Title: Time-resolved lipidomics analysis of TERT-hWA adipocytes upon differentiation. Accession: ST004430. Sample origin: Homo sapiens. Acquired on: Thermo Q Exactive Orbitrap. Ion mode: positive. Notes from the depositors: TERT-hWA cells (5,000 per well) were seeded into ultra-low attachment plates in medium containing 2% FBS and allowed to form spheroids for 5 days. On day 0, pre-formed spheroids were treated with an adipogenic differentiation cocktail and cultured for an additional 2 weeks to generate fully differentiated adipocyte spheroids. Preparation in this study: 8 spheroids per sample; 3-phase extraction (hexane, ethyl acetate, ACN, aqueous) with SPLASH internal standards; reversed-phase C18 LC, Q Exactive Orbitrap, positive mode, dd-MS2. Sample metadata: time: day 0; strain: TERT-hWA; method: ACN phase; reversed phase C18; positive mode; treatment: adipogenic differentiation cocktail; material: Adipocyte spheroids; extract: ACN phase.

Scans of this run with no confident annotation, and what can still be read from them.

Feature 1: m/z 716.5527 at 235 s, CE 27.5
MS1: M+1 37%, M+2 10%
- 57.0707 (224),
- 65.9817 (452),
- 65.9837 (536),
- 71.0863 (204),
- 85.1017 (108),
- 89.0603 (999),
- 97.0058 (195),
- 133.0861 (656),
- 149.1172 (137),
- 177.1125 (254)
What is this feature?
Main product ions: 177.1125 C8H17O4+, 133.0861 C6H13O3+, 89.0603 C4H9O2+, 57.0707 C4H9+. [M+NH4]+ of C36H74O12; a weak lead is CCCCCCCCCCCCCCOCCOCCOCCOCCOCCOCCOCCOCCOCCOCCOCCO or something close to it.
Candidates for C36H74O12 [M+NH4]+, with the chance of each: CCCCCCCCCCCCCCOCCOCCOCCOCCOCCOCCOCCOCCOCCOCCOCCO: 0.35; CCCCCCCCCCCCOCC(CC)OCCOCCOCCOCCOCCOCCOCCOCCOCCOCCO: 0.05; CCCCCCCCCCCCOCCCCOCCOCCOCCOCCOCCOCCOCCOCCOCCOCCO: 0.04; something else: 0.56

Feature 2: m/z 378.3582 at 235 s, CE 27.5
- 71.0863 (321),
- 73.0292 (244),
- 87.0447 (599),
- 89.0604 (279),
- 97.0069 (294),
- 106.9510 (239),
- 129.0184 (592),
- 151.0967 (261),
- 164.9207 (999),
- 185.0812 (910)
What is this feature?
Assigned ions: 151.0967 C6H15O4+, 87.0447 C4H7O2+, 71.0863 C5H11+. Tentative composition C21H48NO4+. The spectrum may be mixed.

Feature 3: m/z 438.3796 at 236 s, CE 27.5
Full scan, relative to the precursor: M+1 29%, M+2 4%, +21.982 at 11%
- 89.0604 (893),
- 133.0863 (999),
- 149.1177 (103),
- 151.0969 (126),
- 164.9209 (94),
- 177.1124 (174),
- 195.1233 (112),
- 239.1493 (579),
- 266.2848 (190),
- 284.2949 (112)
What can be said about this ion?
Assigned ions: 239.1493 C10H23O6+, 195.1233 C8H19O5+, 151.0969 C6H15O4+. C23H52NO6+; most likely C23H48O6 as [M+NH4]+. No structure assigned. Likely class: Organooxygen compounds.
Candidates for C23H48O6 [M+NH4]+, with the chance of each: CCCCCCCCCCCC(C)OCCOCCOCCOCCOCCO (in silico): 0.12; 2-[2-[2-[2-(2-tridecoxyethoxy)ethoxy]ethoxy]ethoxy]ethanol, CCCCCCCCCCCCCOCCOCCOCCOCCOCCO: 0.11; something else: 0.77

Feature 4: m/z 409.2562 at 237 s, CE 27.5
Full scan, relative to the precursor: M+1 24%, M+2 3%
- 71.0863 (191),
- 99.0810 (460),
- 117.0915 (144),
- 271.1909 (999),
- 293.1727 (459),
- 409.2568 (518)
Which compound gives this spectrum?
Peaks explained: 293.1727 C15H26NaO4+, 271.1909 C15H27O4+, 99.0810 C6H11O+. Likely Tricaproin (C6:0), CCCCCC(=O)OCC(COC(=O)CCCCC)OC(=O)CCCCC (C21H38O6, [M+Na]+).
Candidates for C21H38O6 [M+Na]+, with the chance of each: Tricaproin (C6:0), CCCCCC(=O)OCC(COC(=O)CCCCC)OC(=O)CCCCC: 0.71; 2,3-bis(2-methylpentanoyloxy)propyl 2-methylpentanoate, CCCC(C)C(=O)OCC(COC(=O)C(C)CCC)OC(=O)C(C)CCC: 0.04; 2,3-bis(2-ethylbutanoyloxy)propyl 2-ethylbutanoate, CCC(CC)C(=O)OCC(COC(=O)C(CC)CC)OC(=O)C(CC)CC: 0.04; something else: 0.21

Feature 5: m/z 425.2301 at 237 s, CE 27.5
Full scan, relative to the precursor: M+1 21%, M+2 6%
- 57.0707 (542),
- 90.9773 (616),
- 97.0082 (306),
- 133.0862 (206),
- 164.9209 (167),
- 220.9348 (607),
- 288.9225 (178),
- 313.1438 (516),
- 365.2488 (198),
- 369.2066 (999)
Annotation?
Ion formula C21H38KO6+; adduct and structure open. This ion alone may not settle the call.

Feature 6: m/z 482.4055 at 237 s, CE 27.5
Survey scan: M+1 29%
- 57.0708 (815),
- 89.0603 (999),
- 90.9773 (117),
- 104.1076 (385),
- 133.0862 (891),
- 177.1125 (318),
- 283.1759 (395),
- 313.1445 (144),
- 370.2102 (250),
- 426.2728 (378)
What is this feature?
Ion formula C25H56NO7+; adduct and structure open. Likely class: Organooxygen compounds. This scan alone may not settle the call.

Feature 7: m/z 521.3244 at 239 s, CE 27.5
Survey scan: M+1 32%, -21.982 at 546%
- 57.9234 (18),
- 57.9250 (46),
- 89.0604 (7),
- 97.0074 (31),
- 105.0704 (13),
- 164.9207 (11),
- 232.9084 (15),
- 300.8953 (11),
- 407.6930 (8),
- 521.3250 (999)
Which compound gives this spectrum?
Ion formula C31H46NaO5+; adduct and structure open. This ion alone may not settle the call.

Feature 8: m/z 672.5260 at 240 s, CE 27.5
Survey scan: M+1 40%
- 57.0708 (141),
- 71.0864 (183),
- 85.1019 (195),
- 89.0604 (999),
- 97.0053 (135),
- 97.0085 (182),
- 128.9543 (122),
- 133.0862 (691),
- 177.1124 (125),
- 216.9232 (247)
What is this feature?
C34H74NO11+; most likely C34H70O11 as [M+NH4]+. No structure assigned.
Candidates for C34H70O11 [M+NH4]+, with the chance of each: CCCCCCCCCCCCCCOCCOCCOCCOCCOCCOCCOCCOCCOCCOCCO: 0.43; CCCCCCCCOCCOCCOCCOCCOCCOCCOCCOCCOCCOCCOCCCCCC: 0.11; CCCCCCCOCCOCCOCCOCCOCCOCCOCCOCCOCCOCCOCCCCCCC: 0.04; something else: 0.42

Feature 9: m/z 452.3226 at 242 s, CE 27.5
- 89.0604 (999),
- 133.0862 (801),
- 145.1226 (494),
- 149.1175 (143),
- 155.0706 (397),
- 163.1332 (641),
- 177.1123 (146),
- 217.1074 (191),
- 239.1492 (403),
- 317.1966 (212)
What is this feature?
Fragments: 163.1332 C8H19O3+, 145.1226 C8H17O2+, 133.0862 C6H13O3+, 89.0604 C4H9O2+. Likely Bis[2-(2-butoxyethoxy)ethyl] hexandioate, CCCCOCCOCCOC(=O)CCCCC(=O)OCCOCCOCCCC (C22H42O8, [M+NH4]+). The spectrum may be mixed.
Candidates for C22H42O8 [M+NH4]+, with the chance of each: Bis[2-(2-butoxyethoxy)ethyl] hexandioate, CCCCOCCOCCOC(=O)CCCCC(=O)OCCOCCOCCCC: 0.71; something else: 0.29

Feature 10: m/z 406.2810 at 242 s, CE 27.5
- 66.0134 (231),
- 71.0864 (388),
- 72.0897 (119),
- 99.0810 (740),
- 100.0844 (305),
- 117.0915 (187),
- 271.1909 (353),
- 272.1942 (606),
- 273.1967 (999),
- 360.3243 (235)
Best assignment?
Fragments: 271.1909 C15H27O4+, 99.0810 C6H11O+, 71.0864 C5H11+. C20H40NO7+; most likely C20H36O7 as [M+NH4]+. No structure assigned. Some main peaks are unassigned, so the spectrum may be mixed. The spectrum may be mixed.

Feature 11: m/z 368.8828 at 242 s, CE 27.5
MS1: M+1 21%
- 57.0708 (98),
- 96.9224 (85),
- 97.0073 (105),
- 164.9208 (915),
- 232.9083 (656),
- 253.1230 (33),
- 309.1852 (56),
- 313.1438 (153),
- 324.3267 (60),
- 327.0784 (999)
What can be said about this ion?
Likely inorganic or metal-containing ion.

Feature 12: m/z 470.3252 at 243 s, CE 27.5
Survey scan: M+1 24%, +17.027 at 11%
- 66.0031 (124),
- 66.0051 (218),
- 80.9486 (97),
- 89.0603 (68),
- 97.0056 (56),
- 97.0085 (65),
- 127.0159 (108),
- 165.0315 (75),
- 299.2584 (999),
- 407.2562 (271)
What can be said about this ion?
Fragments with one fitting formula: 89.0603 C4H9O2+. Candidate ion formulas, none certain: C22H49NO7P+ (51% of fragment height). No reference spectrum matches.

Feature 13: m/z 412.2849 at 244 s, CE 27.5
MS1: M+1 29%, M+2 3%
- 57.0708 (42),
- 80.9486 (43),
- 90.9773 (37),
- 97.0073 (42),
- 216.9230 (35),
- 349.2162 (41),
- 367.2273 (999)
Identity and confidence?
Neutral losses: C2H7N to 367.2273. Candidate ion formulas, none certain: C26H38NO3+ (46% of fragment height). Top candidate: [M+H]+ of C26H37NO3. Under C26H38NO3+: main product ions: 367.2273 C24H31O3+, 57.0708 C4H9+. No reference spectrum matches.

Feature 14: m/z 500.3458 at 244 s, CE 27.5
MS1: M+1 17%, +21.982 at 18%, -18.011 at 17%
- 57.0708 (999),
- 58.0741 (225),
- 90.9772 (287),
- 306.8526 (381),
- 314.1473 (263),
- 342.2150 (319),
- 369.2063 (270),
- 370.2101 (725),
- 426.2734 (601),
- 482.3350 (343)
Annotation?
Neutral losses: H2O to 482.3350. Ion formula C31H47O5+; adduct and structure open. What was isolated is the M+1 isotope of that ion.

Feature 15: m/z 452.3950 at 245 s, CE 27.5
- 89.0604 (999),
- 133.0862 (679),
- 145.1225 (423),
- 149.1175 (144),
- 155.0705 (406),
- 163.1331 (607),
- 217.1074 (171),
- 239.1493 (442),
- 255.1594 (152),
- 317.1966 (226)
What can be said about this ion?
Fragment formulas: 239.1493 C10H23O6+, 163.1331 C8H19O3+, 145.1225 C8H17O2+. C24H54NO6+; most likely C24H50O6 as [M+NH4]+. No structure assigned. The spectrum may be mixed.
Candidates for C24H50O6 [M+NH4]+, with the chance of each: CCCCCCCCCCCCCCOCCOCCOCCOCCOCCO: 0.20; CCCCCCCCCCOCCOCCOCCOCCOCCOCCCC: 0.09; something else: 0.71
